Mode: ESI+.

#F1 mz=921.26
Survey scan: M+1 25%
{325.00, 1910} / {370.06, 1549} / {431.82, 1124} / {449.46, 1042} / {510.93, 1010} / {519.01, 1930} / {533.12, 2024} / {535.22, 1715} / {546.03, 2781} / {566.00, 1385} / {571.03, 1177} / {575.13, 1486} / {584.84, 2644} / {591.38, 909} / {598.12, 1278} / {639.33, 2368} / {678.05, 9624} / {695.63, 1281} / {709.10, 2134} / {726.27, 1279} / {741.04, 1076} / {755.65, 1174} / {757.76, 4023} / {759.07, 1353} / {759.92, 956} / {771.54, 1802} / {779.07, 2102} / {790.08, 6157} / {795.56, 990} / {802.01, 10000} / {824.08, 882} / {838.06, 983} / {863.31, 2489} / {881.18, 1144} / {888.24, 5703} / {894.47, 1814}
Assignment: Tentative composition C42H47O23+. The selected precursor is its M+2 isotope peak. Observed at 1236 s. Energy setting: 35.

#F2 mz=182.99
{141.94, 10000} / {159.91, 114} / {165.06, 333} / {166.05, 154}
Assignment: Likely inorganic or metal-containing ion. Confidence 0.65. Observed at 574 s. Energy setting: 35.

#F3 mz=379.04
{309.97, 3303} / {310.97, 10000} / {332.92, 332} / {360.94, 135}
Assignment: Likely inorganic or metal-containing ion. Confidence 0.65. Observed at 901 s. Energy setting: 35.

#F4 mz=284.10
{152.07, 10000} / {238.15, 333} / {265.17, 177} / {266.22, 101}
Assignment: Tentative composition C10H14N5O5+. This scan alone may not settle the call. Observed at 767 s. Energy setting: 35.

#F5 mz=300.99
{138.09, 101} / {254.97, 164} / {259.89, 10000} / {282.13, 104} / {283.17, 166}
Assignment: Likely inorganic or metal-containing ion. Confidence 0.65. Observed at 810 s. Energy setting: 35.

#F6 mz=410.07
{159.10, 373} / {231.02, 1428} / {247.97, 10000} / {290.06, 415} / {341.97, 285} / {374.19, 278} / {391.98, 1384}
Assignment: Likely inorganic or metal-containing ion. Confidence 0.65. Observed at 1016 s. Energy setting: 35.

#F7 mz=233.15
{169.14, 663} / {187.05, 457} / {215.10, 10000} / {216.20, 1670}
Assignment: Composition C10H21N2O4+; not identified further. This scan alone may not settle the call. Observed at 1075 s. Energy setting: 35.

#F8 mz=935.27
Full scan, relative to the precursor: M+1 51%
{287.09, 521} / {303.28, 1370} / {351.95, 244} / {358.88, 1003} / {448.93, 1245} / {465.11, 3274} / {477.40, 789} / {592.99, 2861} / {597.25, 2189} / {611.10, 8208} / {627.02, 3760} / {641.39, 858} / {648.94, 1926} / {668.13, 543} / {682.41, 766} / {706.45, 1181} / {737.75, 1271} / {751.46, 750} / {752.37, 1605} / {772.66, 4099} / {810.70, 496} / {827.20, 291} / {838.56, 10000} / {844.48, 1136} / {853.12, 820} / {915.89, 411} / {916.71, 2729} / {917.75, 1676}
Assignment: Tentative composition C39H51O26+. Observed at 906 s. Energy setting: 35.

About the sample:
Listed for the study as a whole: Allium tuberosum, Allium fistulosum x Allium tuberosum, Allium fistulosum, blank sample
Mass spectrometer: LTQ-FT (Thermo Fisher Scientific)
Sample: tissue: leaf; organism: Allium fistulosum x Allium tuberosum; cultivar: Nakamidori
Project: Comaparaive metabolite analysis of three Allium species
